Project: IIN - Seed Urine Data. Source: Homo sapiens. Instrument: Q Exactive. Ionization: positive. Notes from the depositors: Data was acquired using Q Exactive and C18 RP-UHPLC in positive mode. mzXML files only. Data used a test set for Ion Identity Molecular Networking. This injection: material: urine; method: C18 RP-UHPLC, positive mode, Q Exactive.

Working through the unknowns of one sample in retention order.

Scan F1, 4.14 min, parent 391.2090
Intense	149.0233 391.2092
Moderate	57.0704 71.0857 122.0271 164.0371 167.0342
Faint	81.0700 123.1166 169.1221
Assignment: C20H32NaO6+; most likely C20H32O6 as [M+Na]+. No structure assigned. A better scan would help confirm this. (p = 0.84).
Annotated peaks: 57.0704: C4H9+ | 71.0857: C5H11+ | 123.1166: C9H15+ | 149.0233: C8H5O3+ | 167.0342: C8H7O4+ | 391.2092: precursor

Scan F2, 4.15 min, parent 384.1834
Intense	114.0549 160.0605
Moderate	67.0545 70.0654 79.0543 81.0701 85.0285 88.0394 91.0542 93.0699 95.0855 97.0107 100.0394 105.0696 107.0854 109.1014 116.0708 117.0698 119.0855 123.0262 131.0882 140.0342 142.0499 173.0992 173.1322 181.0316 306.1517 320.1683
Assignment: Tentative composition C19H30NO5S+. This ion alone may not settle the call. (p = 0.68).
Annotated peaks: 67.0545: C5H7+ | 70.0654: C4H8N+ | 79.0543: C6H7+ | 81.0701: C6H9+ | 85.0285: C4H5O2+ | 88.0394: C3H6NO2+ | 91.0542: C7H7+ | 93.0699: C7H9+ | 95.0855: C7H11+ | 97.0107: C5H5S+ | 100.0394: C4H6NO2+ | 105.0696: C8H9+ | 107.0854: C8H11+ | 109.1014: C8H13+ | 114.0549: C5H8NO2+ | 116.0708: C5H10NO2+ | 117.0698: C9H9+ | 119.0855: C9H11+ | 123.0262: C7H7S+ | 131.0882: C7H15S+ | 140.0342: C6H6NO3+ | 142.0499: C6H8NO3+ | 160.0605: C6H10NO4+ | 173.0992: C9H17OS+ | 173.1322: C13H17+ | 181.0316: C9H9O2S+ | 306.1517: C17H24NO2S+ | 320.1683: C18H26NO2S+

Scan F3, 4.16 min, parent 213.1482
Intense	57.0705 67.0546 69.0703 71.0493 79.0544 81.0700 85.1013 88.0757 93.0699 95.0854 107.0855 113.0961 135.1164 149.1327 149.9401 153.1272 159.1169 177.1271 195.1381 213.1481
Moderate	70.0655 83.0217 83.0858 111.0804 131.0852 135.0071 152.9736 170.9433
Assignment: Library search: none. No formula scored well. Mass differences fit H2O to 195.1381, 3 H2O to 159.1169, C2H4O2 to 153.1272, CH2O2 + H2O to 149.1327. Small ions: 153.1272 C10H17O+, 149.1327 C11H17+, 135.1164 C10H15+, 113.0961 C7H13O+, 111.0804 C7H11O+, 107.0855 C8H11+, 95.0854 C7H11+, 93.0699 C7H9+, 85.1013 C6H13+, 83.0858 C6H11+, 81.0700 C6H9+, 79.0544 C6H7+, 71.0493 C4H7O+, 69.0703 C5H9+, 67.0546 C5H7+, 57.0705 C4H9+.

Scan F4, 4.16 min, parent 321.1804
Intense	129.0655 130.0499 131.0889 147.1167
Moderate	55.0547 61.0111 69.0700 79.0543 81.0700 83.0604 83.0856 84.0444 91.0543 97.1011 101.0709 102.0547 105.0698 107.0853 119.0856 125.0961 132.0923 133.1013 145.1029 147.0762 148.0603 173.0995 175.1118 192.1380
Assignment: Tentative composition C17H25N2O4+. This spectrum alone may not be enough to confirm it. (p = 0.64).
Annotated peaks: 55.0547: C4H7+ | 69.0700: C5H9+ | 79.0543: C6H7+ | 81.0700: C6H9+ | 83.0604: C4H7N2+ | 83.0856: C6H11+ | 84.0444: C4H6NO+ | 91.0543: C7H7+ | 97.1011: C7H13+ | 101.0709: C4H9N2O+ | 102.0547: C4H8NO2+ | 105.0698: C8H9+ | 107.0853: C8H11+ | 119.0856: C9H11+ | 125.0961: C8H13O+ | 129.0655: C5H9N2O2+ | 130.0499: C5H8NO3+ | 133.1013: C10H13+ | 147.0762: C5H11N2O3+ | 147.1167: C11H15+ | 148.0603: C5H10NO4+ | 175.1118: C12H15O+ | 192.1380: C12H18NO+

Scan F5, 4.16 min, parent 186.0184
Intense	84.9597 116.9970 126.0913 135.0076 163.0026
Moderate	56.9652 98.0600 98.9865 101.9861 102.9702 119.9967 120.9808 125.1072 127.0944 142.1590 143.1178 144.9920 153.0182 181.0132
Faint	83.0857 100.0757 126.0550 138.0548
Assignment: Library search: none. No formula scored well.

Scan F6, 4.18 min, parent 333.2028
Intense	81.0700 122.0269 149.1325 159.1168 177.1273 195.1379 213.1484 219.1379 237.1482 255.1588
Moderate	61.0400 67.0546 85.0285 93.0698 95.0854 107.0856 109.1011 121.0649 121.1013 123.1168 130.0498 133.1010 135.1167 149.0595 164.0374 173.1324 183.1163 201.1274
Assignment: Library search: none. Tentative formulas, best first: C15H29N2O6+ 0.57; C18H30NaO4+ 0.24. If right, neutral C15H28N2O6, [M+H]+. If C15H29N2O6+: fragment formulas: 255.1588 C14H23O4+, 237.1482 C14H21O3+, 219.1379 C14H19O2+, 213.1484 C12H21O3+, 201.1274 C14H17O+, 195.1379 C12H19O2+, 183.1163 C14H15+, 177.1273 C12H17O+, 173.1324 C13H17+, 159.1168 C12H15+, 149.1325 C11H17+, 149.0595 C9H9O2+, 135.1167 C10H15+, 133.1010 C10H13+, 130.0498 C5H8NO3+, 123.1168 C9H15+, 121.1013 C9H13+, 121.0649 C8H9O+, 109.1011 C8H13+, 107.0856 C8H11+, 95.0854 C7H11+, 93.0698 C7H9+, 85.0285 C4H5O2+, 81.0700 C6H9+, 67.0546 C5H7+.

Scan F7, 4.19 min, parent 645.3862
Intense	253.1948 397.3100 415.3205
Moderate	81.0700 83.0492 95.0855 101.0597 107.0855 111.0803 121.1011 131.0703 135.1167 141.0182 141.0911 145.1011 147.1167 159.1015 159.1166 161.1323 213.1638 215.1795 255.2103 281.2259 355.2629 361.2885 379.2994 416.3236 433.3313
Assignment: Tentative composition C33H57O12+. (p = 0.59).
Annotated peaks: 81.0700: C6H9+ | 83.0492: C5H7O+ | 95.0855: C7H11+ | 101.0597: C5H9O2+ | 107.0855: C8H11+ | 111.0803: C7H11O+ | 121.1011: C9H13+ | 131.0703: C6H11O3+ | 135.1167: C10H15+ | 141.0182: C6H5O4+ | 141.0911: C8H13O2+ | 145.1011: C11H13+ | 147.1167: C11H15+ | 159.1015: C8H15O3+ | 159.1166: C12H15+ | 161.1323: C12H17+ | 213.1638: C16H21+ | 215.1795: C16H23+ | 253.1948: C19H25+ | 255.2103: C19H27+ | 281.2259: C21H29+ | 415.3205: C27H43O3+ | 433.3313: C27H45O4+

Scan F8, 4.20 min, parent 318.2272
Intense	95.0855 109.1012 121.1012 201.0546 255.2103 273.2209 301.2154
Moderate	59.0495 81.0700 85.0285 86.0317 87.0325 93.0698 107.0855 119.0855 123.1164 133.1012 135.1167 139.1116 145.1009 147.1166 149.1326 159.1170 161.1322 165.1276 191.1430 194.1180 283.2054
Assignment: C16H32NO5+; most likely C16H28O5 as [M+NH4]+. No structure assigned. A better scan would help confirm this. (p = 0.75).
Annotated peaks: 59.0495: C3H7O+ | 81.0700: C6H9+ | 85.0285: C4H5O2+ | 93.0698: C7H9+ | 95.0855: C7H11+ | 107.0855: C8H11+ | 109.1012: C8H13+ | 119.0855: C9H11+ | 121.1012: C9H13+ | 123.1164: C9H15+ | 133.1012: C10H13+ | 135.1167: C10H15+ | 139.1116: C9H15O+ | 145.1009: C11H13+ | 147.1166: C11H15+ | 149.1326: C11H17+ | 159.1170: C12H15+ | 161.1322: C12H17+ | 165.1276: C11H17O+ | 191.1430: C13H19O+

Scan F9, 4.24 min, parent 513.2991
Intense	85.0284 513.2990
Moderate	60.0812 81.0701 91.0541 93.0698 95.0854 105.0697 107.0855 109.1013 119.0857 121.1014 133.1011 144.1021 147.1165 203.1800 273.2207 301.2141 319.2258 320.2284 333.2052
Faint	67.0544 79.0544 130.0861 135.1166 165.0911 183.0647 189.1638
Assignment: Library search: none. Tentative formulas, best first: C26H45N2O6S+ 0.52. If C26H45N2O6S+: fragments: 333.2052 C20H29O4+, 319.2258 C20H31O3+, 273.2207 C19H29O+, 203.1800 C15H23+, 165.0911 C10H13O2+, 147.1165 C11H15+, 144.1021 C7H14NO2+, 133.1011 C10H13+, 130.0861 C6H12NO2+, 121.1014 C9H13+, 119.0857 C9H11+, 109.1013 C8H13+, 107.0855 C8H11+, 105.0697 C8H9+, 95.0854 C7H11+, 93.0698 C7H9+, 91.0541 C7H7+, 85.0284 C4H5O2+, 81.0701 C6H9+, 60.0812 C3H10N+.

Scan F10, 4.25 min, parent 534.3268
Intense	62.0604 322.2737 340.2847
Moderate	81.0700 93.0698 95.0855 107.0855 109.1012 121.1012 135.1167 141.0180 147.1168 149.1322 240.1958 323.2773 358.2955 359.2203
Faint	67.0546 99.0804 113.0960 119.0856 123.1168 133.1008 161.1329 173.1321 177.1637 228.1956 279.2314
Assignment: C26H48NO10+; most likely C26H47NO10 as [M+H]+. No structure assigned. (p = 0.79).
Annotated peaks: 62.0604: C2H8NO+ | 81.0700: C6H9+ | 93.0698: C7H9+ | 95.0855: C7H11+ | 107.0855: C8H11+ | 109.1012: C8H13+ | 113.0960: C7H13O+ | 119.0856: C9H11+ | 121.1012: C9H13+ | 123.1168: C9H15+ | 133.1008: C10H13+ | 135.1167: C10H15+ | 141.0180: C6H5O4+ | 147.1168: C11H15+ | 149.1322: C11H17+ | 177.1637: C13H21+ | 228.1956: C13H26NO2+ | 240.1958: C14H26NO2+ | 322.2737: C20H36NO2+ | 340.2847: C20H38NO3+ | 358.2955: C20H40NO4+

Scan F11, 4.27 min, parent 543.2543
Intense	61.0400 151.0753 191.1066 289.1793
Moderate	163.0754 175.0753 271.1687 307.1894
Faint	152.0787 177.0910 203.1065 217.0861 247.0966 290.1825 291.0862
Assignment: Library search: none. Tentative formulas, best first: C25H39N2O11+ 0.56. If C25H39N2O11+: peaks explained: 307.1894 C18H27O4+, 289.1793 C18H25O3+, 271.1687 C18H23O2+, 217.0861 C13H13O3+, 191.1066 C12H15O2+, 177.0910 C11H13O2+, 175.0753 C11H11O2+, 163.0754 C10H11O2+, 151.0753 C9H11O2+.

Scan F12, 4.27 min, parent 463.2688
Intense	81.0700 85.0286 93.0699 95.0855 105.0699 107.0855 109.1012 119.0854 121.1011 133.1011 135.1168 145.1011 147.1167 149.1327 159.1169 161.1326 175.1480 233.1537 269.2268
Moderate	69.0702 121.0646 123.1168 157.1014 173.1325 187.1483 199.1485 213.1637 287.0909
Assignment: Tentative composition C26H39O7+. (p = 0.59).
Annotated peaks: 69.0702: C5H9+ | 81.0700: C6H9+ | 85.0286: C4H5O2+ | 93.0699: C7H9+ | 95.0855: C7H11+ | 105.0699: C8H9+ | 107.0855: C8H11+ | 109.1012: C8H13+ | 119.0854: C9H11+ | 121.0646: C8H9O+ | 121.1011: C9H13+ | 123.1168: C9H15+ | 133.1011: C10H13+ | 135.1168: C10H15+ | 145.1011: C11H13+ | 147.1167: C11H15+ | 149.1327: C11H17+ | 157.1014: C12H13+ | 159.1169: C12H15+ | 161.1326: C12H17+ | 173.1325: C13H17+ | 175.1480: C13H19+ | 187.1483: C14H19+ | 199.1485: C15H19+ | 213.1637: C16H21+ | 233.1537: C15H21O2+ | 269.2268: C20H29+

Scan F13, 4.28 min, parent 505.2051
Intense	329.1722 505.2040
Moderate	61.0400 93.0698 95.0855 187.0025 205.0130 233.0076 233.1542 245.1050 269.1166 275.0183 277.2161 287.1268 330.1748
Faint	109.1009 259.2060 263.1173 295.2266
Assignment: C24H34NaO10+; most likely C24H34O10 as [M+Na]+. No structure assigned. (p = 0.80).
Annotated peaks: 93.0698: C7H9+ | 95.0855: C7H11+ | 233.1542: C15H21O2+ | 269.1166: C17H17O3+ | 275.0183: C13H7O7+ | 277.2161: C18H29O2+ | 287.1268: C17H19O4+ | 329.1722: C18H26NaO4+ | 505.2040: precursor

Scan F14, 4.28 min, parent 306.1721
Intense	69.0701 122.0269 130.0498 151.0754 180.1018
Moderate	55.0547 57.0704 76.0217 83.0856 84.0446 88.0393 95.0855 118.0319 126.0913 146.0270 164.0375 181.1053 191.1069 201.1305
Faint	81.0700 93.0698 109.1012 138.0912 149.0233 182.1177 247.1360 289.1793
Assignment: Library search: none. Tentative formulas, best first: C14H28NO4S+ 0.34. Small ions: 130.0498 C5H8NO3+, 126.0913 C7H12NO+, 95.0855 C7H11+, 88.0393 C3H6NO2+, 84.0446 C4H6NO+, 83.0856 C6H11+, 69.0701 C5H9+, 57.0704 C4H9+, 55.0547 C4H7+.

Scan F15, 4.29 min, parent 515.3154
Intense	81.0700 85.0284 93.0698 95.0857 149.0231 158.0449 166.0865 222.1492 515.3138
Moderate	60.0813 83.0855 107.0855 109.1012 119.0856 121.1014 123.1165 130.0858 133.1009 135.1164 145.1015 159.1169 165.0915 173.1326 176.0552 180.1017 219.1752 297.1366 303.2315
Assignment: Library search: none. Tentative formulas, best first: C26H47N2O6S+ 0.27. Small ions: 173.1326 C13H17+, 166.0865 C9H12NO2+, 165.0915 C10H13O2+, 159.1169 C12H15+, 158.0449 C6H8NO4+, 145.1015 C11H13+, 135.1164 C10H15+, 133.1009 C10H13+, 123.1165 C9H15+, 121.1014 C9H13+, 119.0856 C9H11+, 109.1012 C8H13+, 107.0855 C8H11+, 95.0857 C7H11+, 93.0698 C7H9+, 85.0284 C4H5O2+, 83.0855 C6H11+, 81.0700 C6H9+, 60.0813 C3H10N+.

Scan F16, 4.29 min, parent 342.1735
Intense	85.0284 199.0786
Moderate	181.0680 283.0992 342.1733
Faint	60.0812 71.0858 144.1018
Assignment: Tentative composition C17H28NO4S+. A better scan would help confirm this. (p = 0.86).
Annotated peaks: 85.0284: C4H5O2+ | 181.0680: C10H13OS+ | 199.0786: C10H15O2S+ | 283.0992: C14H19O4S+ | 342.1733: precursor

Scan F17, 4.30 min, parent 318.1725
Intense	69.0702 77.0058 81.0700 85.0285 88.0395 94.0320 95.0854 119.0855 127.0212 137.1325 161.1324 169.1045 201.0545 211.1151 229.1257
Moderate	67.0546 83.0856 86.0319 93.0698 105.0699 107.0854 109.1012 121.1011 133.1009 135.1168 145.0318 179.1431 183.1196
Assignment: C15H28NO4S+; most likely C15H27NO4S as [M+H]+. No structure assigned. Class: Carboxylic acids and derivatives. (p = 0.74).
Annotated peaks: 67.0546: C5H7+ | 69.0702: C5H9+ | 77.0058: C2H5OS+ | 81.0700: C6H9+ | 83.0856: C6H11+ | 85.0285: C4H5O2+ | 88.0395: C3H6NO2+ | 93.0698: C7H9+ | 94.0320: C2H8NOS+ | 95.0854: C7H11+ | 105.0699: C8H9+ | 107.0854: C8H11+ | 109.1012: C8H13+ | 119.0855: C9H11+ | 121.1011: C9H13+ | 127.0212: C6H7OS+ | 133.1009: C10H13+ | 135.1168: C10H15+ | 137.1325: C10H17+ | 145.0318: C6H9O2S+ | 161.1324: C12H17+ | 169.1045: C10H17S+ | 179.1431: C12H19O+ | 183.1196: C11H19S+ | 211.1151: C12H19OS+ | 229.1257: C12H21O2S+
Chance of each structure for C15H27NO4S [M+H]+: CCCCCCC=CCC(CC(=O)O)SCC(N)C(=O)O (in silico) (5%) | CCCCCCCC1CC(SCC(N)C(=O)O)CC(=O)O1 (in silico) (5%) | none of these (90%)

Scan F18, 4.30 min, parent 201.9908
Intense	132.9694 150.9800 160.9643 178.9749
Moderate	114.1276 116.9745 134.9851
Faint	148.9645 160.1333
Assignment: Reads as inorganic or metal-containing ion. (p = 0.80)

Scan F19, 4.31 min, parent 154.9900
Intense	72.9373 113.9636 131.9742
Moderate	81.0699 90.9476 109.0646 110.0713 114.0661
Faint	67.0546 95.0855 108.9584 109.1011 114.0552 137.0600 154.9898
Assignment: Reads as inorganic or metal-containing ion. (p = 0.80)
